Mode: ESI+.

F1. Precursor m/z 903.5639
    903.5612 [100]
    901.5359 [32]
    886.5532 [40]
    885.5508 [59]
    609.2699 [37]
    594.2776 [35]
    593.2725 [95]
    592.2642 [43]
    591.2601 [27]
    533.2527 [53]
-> Likely formula C55H74N4O7 ([M+H]+, ion C55H75N4O7+). Likely class: Tetrapyrroles and derivatives. This scan alone may not settle the call. It comes off at 9.5 min.
Fragment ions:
- 591.2601: C35H35N4O5+
- 593.2725: C35H37N4O5+
- 609.2699: C35H37N4O6+
- 885.5508: C55H73N4O6+
- 903.5612: C55H75N4O7+ precursor

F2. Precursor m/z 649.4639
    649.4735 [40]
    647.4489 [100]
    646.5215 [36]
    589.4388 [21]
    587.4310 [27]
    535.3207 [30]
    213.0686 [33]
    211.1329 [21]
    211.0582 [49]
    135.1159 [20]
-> By mass alone: 135.1159 C10H15+. It comes off at 9.4 min.

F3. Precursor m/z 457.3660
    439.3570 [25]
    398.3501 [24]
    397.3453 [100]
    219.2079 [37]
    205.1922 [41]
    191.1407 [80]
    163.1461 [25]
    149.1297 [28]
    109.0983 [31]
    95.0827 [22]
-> Mass differences fit H2O to 439.3570, C2H4O2 to 397.3453. It comes off at 9.0 min.

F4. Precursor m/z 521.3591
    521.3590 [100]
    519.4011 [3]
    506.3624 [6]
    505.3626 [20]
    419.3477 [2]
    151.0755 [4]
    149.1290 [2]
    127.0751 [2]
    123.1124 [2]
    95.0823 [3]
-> Tentative composition C32H50NaO4+. It comes off at 8.7 min.

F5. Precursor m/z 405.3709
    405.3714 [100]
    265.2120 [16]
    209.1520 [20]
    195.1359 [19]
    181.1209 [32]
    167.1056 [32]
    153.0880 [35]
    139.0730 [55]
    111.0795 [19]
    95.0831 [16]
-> Tentative composition C27H49O2+. This scan alone may not settle the call. It comes off at 9.3 min.

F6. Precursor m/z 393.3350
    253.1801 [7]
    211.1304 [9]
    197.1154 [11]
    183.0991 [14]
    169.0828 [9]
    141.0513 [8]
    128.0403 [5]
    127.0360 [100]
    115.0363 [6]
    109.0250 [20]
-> Tentative composition C25H45O3+. This scan alone may not settle the call. Some main peaks are unassigned, so the spectrum may be mixed. It comes off at 8.8 min.

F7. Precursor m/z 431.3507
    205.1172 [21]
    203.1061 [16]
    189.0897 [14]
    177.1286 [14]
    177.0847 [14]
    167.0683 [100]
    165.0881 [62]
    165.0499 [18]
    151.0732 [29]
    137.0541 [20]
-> Tentative composition C28H47O3+. This scan alone may not settle the call. Some main peaks are unassigned, so the spectrum may be mixed. It comes off at 9.3 min.

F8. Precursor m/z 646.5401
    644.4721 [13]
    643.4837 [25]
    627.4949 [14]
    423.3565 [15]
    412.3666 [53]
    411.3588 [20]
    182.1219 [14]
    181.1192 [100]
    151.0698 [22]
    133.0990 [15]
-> Tentative composition C40H72NO5+. This scan alone may not settle the call. Some main peaks are unassigned, so the spectrum may be mixed. It comes off at 9.1 min.

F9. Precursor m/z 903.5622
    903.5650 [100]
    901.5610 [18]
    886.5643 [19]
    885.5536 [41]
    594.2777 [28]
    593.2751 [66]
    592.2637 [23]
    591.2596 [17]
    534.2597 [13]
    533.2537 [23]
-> Likely formula C55H74N4O7 ([M+H]+, ion C55H75N4O7+). It comes off at 9.5 min.
Fragment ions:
- 534.2597: C30H36N3O6+
- 591.2596: C35H35N4O5+
- 593.2751: C35H37N4O5+
- 885.5536: C55H73N4O6+
- 903.5650: C55H75N4O7+ precursor

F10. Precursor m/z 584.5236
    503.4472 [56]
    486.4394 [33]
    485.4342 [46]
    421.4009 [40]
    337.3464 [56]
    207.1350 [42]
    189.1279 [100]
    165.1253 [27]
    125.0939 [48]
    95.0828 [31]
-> Tentative composition C35H70NO5+. It comes off at 8.9 min.

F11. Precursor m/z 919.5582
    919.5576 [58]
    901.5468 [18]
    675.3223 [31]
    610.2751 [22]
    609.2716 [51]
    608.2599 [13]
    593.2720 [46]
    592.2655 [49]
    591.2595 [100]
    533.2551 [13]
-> Tentative composition C55H75N4O8+. It comes off at 9.1 min.
Fragment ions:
- 591.2595: C35H35N4O5+
- 593.2720: C32H39N3O8+•
- 608.2599: C35H36N4O6+•
- 609.2716: C35H37N4O6+
- 901.5468: C55H73N4O7+
- 919.5576: C55H75N4O8+ precursor

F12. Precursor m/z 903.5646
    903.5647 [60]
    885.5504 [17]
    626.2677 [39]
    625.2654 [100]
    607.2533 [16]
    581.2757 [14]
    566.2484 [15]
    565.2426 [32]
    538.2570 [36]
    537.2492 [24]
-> Tentative composition C55H75N4O7+. This scan alone may not settle the call. It comes off at 8.5 min.
Fragment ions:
- 537.2492: C32H33N4O4+
- 565.2426: C33H33N4O5+
- 581.2757: C34H37N4O5+
- 607.2533: C35H35N4O6+
- 625.2654: C35H37N4O7+
- 885.5504: C55H73N4O6+
- 903.5647: C55H75N4O7+ precursor

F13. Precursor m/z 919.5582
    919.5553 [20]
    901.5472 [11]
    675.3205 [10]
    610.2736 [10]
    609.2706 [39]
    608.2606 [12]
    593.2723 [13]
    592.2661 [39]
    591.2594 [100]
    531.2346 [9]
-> Tentative composition C55H75N4O8+. It comes off at 9.1 min.
Fragment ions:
- 531.2346: C32H35O7+
- 591.2594: C35H35N4O5+
- 608.2606: C37H38NO7+
- 609.2706: C35H37N4O6+
- 675.3205: C40H43N4O6+
- 901.5472: C55H73N4O7+
- 919.5553: C55H75N4O8+ precursor

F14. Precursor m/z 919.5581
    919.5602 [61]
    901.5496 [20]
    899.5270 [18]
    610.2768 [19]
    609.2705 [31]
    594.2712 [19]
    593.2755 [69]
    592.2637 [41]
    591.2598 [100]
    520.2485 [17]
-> Tentative composition C55H75N4O8+. It comes off at 9.2 min.
Fragment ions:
- 520.2485: C34H34NO4+
- 591.2598: C35H35N4O5+
- 593.2755: C35H37N4O5+
- 594.2712: C36H38N2O6+•
- 609.2705: C35H37N4O6+
- 610.2768: C37H40NO7+
- 901.5496: C55H73N4O7+
- 919.5602: C55H75N4O8+ precursor

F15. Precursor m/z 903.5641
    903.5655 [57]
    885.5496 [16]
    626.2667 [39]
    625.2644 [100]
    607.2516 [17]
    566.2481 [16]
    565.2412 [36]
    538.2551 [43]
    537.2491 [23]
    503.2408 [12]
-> Tentative composition C55H75N4O7+. This scan alone may not settle the call. It comes off at 8.5 min.
Fragment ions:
- 537.2491: C32H33N4O4+
- 538.2551: C29H36N3O7+
- 565.2412: C33H33N4O5+
- 607.2516: C35H35N4O6+
- 625.2644: C35H37N4O7+
- 885.5496: C55H73N4O6+
- 903.5655: C55H75N4O7+ precursor

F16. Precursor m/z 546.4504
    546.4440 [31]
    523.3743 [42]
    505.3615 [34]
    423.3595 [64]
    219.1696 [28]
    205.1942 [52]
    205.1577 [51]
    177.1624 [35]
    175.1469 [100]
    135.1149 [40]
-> Tentative composition C34H60NO4+. Some main peaks are unassigned, so the spectrum may be mixed. It comes off at 8.6 min.

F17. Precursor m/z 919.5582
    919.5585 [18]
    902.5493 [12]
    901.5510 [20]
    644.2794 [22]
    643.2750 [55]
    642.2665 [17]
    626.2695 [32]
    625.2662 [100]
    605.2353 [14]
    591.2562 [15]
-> Likely formula C55H74N4O8 ([M+H]+, ion C55H75N4O8+). This scan alone may not settle the call. It comes off at 9.4 min.
Fragment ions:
- 591.2562: C32H37N3O8+•
- 625.2662: C35H37N4O7+
- 642.2665: C35H38N4O8+•
- 643.2750: C35H39N4O8+
- 901.5510: C55H73N4O7+
- 919.5585: C55H75N4O8+ precursor

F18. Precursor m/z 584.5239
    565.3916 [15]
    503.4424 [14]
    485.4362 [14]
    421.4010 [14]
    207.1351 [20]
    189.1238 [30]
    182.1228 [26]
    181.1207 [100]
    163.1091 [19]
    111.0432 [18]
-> Tentative composition C35H70NO5+. This scan alone may not settle the call. It comes off at 9.1 min.

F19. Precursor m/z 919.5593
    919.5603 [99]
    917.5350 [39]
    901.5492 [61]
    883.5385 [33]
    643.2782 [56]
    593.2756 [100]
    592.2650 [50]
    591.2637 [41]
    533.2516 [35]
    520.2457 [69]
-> Likely formula C55H74N4O8 ([M+H]+, ion C55H75N4O8+). It comes off at 9.5 min.
Fragment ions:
- 591.2637: C37H37NO6+•
- 592.2650: C32H38N3O8+
- 593.2756: C35H37N4O5+
- 643.2782: C35H39N4O8+
- 883.5385: C55H71N4O6+
- 901.5492: C55H73N4O7+
- 919.5603: C55H75N4O8+ precursor

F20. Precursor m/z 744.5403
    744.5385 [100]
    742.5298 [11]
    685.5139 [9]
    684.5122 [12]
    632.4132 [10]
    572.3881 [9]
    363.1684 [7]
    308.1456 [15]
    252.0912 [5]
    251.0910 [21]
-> No annotation. It comes off at 9.4 min.

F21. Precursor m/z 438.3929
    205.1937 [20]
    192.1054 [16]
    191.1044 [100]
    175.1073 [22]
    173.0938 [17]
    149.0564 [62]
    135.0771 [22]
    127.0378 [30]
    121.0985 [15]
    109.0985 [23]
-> Tentative composition C27H52NO3+. This scan alone may not settle the call. Some main peaks are unassigned, so the spectrum may be mixed. It comes off at 8.8 min.

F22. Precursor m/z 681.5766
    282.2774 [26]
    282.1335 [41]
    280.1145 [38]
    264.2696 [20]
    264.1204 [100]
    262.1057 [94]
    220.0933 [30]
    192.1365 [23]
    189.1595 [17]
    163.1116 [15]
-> By mass alone: 163.1116 C11H15O+. It comes off at 9.5 min.

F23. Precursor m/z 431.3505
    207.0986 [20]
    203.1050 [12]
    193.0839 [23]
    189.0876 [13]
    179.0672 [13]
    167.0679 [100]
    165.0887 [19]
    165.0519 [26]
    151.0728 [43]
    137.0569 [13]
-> Tentative composition C28H47O3+. This scan alone may not settle the call. Some main peaks are unassigned, so the spectrum may be mixed. It comes off at 9.2 min.

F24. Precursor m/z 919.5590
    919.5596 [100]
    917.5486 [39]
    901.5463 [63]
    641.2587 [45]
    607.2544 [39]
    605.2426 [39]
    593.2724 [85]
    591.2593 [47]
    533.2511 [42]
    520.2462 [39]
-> Likely formula C55H74N4O8 ([M+H]+, ion C55H75N4O8+). This scan alone may not settle the call. It comes off at 9.4 min.
Fragment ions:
- 533.2511: C32H37O7+
- 591.2593: C35H35N4O5+
- 605.2426: C37H35NO7+•
- 607.2544: C35H35N4O6+
- 641.2587: C35H37N4O8+
- 901.5463: C55H73N4O7+
- 919.5596: C55H75N4O8+ precursor

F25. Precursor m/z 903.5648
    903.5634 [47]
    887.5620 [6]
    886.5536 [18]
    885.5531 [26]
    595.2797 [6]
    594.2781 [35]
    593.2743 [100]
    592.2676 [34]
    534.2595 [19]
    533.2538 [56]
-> Tentative composition C55H75N4O7+. It comes off at 9.2 min.
Fragment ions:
- 592.2676: C37H38NO6+
- 593.2743: C35H37N4O5+
- 885.5531: C55H73N4O6+
- 903.5634: C55H75N4O7+ precursor

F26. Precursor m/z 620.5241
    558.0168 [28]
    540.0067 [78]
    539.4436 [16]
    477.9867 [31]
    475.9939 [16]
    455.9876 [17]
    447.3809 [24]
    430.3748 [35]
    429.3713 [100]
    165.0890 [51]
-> Likely formula C38H66O5 ([M+NH4]+, ion C38H70NO5+). Some main peaks are unassigned, so the spectrum may be mixed. It comes off at 9.0 min.

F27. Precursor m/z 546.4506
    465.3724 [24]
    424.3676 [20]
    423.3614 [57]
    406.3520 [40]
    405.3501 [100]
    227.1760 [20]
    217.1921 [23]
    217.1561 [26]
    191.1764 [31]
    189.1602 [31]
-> Likely formula C34H56O4 ([M+NH4]+, ion C34H60NO4+). Some main peaks are unassigned, so the spectrum may be mixed. It comes off at 8.6 min.

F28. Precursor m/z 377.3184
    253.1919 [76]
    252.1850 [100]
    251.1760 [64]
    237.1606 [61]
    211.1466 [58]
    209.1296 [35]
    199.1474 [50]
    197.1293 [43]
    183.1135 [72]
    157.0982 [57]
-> Tentative composition C28H41+. This scan alone may not settle the call. Some main peaks are unassigned, so the spectrum may be mixed. It comes off at 9.0 min.

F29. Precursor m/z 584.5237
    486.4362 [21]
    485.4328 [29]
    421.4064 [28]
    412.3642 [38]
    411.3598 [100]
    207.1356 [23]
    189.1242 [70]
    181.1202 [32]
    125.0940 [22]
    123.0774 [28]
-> Tentative composition C35H70NO5+. This scan alone may not settle the call. Some main peaks are unassigned, so the spectrum may be mixed. It comes off at 9.0 min.

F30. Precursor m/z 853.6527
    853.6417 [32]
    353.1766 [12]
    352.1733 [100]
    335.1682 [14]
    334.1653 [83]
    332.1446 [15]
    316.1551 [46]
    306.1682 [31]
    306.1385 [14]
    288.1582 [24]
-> Unknown. It comes off at 9.4 min.

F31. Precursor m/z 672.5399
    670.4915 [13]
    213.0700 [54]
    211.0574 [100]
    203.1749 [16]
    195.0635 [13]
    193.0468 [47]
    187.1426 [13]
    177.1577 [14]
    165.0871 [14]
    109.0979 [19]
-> Tentative composition C38H74NO8+. This scan alone may not settle the call. Some main peaks are unassigned, so the spectrum may be mixed. It comes off at 9.4 min.

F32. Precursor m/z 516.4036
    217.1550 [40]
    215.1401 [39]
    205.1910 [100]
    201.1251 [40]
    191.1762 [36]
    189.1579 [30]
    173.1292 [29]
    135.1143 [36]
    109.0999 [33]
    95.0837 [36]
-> Tentative composition C32H54NO4+. This scan alone may not settle the call. Some main peaks are unassigned, so the spectrum may be mixed. It comes off at 8.7 min.

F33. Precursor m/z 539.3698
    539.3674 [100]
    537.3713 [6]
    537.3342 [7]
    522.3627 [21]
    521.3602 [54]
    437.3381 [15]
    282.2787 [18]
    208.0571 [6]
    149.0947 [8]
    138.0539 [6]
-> Tentative composition C32H52NaO5+. This scan alone may not settle the call. It comes off at 8.7 min.

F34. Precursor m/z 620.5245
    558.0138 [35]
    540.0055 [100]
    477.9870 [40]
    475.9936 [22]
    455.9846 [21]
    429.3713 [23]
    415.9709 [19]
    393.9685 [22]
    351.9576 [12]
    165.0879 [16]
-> Tentative composition C38H70NO5+. Some main peaks are unassigned, so the spectrum may be mixed. It comes off at 8.9 min.

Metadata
Source: Atta texana
Acquired on: maXis
This injection: material: fungus garden; setting: fungus garden layer D; method: C18 reversed phase LC, maXis Q-TOF, ESI positive; extract: dichloromethane-methanol (2:1)
Study: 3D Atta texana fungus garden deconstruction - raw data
Keywords: Atta texana, Fungus-growing Atta texana
